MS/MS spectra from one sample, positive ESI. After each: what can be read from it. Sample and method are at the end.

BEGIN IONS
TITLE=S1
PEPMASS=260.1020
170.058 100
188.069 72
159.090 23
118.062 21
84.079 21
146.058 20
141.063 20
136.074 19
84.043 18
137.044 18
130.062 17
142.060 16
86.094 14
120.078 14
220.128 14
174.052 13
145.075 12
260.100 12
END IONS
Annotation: Ion formula probably C13H14N3O3+. Retention time: 1.6 min.
Annotated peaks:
m/z 260.100 C13H14N3O3+ precursor
m/z 188.069 C11H10NO2+ (loss of C2H4N2O)
m/z 174.052 C10H8NO2+ (loss of C3H6N2O)
m/z 170.058 C11H8NO+ (loss of C2H6N2O2)
m/z 159.090 C10H11N2+ (loss of C3H3NO3)
m/z 146.058 C9H8NO+ (loss of C4H6N2O2)
m/z 145.075 C9H9N2+ (loss of C4H5NO3)
m/z 142.060 C5H8N3O2+ (loss of C8H6O)
m/z 141.063 C6H9N2O2+ (loss of C7H5NO)
m/z 136.074 C8H10NO+ (loss of C5H4N2O2)
m/z 120.078 C8H10N+ (loss of C5H4N2O3)
m/z 118.062 C8H8N+ (loss of C5H6N2O3)
m/z 84.079 C5H10N+ (loss of C8H4N2O3)
m/z 84.043 C4H6NO+ (loss of C9H8N2O2)

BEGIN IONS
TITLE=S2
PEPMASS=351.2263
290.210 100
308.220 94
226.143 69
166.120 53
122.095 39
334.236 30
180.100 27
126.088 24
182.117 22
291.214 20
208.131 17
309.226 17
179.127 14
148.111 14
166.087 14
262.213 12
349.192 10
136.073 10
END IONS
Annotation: Precursor loses HNCO to 308.220. Fragments with one fitting formula: 148.111 C10H14N+. Candidate ion formulas, none certain: C19H31N2O4+ 0.48. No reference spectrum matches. Retention time: 3.6 min.

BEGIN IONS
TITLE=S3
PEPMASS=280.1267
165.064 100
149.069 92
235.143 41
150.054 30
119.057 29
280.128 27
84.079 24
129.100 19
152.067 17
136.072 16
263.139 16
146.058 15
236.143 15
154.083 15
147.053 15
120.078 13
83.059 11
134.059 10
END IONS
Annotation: Ion formula probably C13H18N3O4+. A better scan would help confirm this. Retention time: 2.3 min.
Annotated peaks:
m/z 280.128 C13H18N3O4+ precursor
m/z 165.064 C8H9N2O2+ (loss of C5H9NO2)
m/z 154.083 C8H12NO2+ (loss of C5H6N2O2)
m/z 150.054 C8H8NO2+ (loss of C5H10N2O2)
m/z 149.069 C8H9N2O+ (loss of C5H9NO3)
m/z 147.053 C8H7N2O+ (loss of C5H11NO3)
m/z 146.058 C9H8NO+ (loss of C4H10N2O3)
m/z 134.059 C8H8NO+ (loss of C5H10N2O3)
m/z 129.100 C6H13N2O+ (loss of C7H5NO3)
m/z 120.078 C8H10N+ (loss of C5H8N2O4)
m/z 84.079 C5H10N+ (loss of C8H8N2O4)
m/z 83.059 C4H7N2+ (loss of C9H11NO4)

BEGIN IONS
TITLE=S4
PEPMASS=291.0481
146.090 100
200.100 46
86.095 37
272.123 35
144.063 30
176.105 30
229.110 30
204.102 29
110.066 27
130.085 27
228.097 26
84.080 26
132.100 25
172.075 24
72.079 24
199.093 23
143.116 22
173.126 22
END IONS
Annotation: Fragments with one fitting formula: 86.095 C5H12N+, 84.080 C5H10N+, 72.079 C4H10N+. Possible markers: 86.095 (leucine or isoleucine immonium), 84.080 (lysine or pipecolate immonium). No confident formula. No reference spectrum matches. Retention time: 0.4 min.

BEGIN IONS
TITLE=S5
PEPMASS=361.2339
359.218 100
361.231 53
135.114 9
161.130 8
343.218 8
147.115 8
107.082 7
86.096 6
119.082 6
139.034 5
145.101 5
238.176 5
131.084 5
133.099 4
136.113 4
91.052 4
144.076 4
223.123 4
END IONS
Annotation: Fragments with one fitting formula: 86.096 C5H12N+. Candidate ion formulas, none certain: C20H34NaO4+ 0.27. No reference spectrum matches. Retention time: 4.7 min.

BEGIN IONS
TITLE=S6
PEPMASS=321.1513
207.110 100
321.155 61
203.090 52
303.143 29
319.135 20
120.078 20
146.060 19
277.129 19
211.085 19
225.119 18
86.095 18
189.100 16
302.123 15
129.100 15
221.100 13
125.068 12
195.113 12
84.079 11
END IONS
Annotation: Fragments with one fitting formula: 86.095 C5H12N+, 84.079 C5H10N+. Possible markers: 86.095 (leucine or isoleucine immonium). No confident formula. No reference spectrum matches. Retention time: 1.6 min.

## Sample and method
Organism: Homo sapiens
Mass spectrometer: maXis
Preparation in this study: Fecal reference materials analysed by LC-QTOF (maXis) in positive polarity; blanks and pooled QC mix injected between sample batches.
This injection: method: positive polarity, maXis Q-TOF; material: homogenized human fecal material
Dataset: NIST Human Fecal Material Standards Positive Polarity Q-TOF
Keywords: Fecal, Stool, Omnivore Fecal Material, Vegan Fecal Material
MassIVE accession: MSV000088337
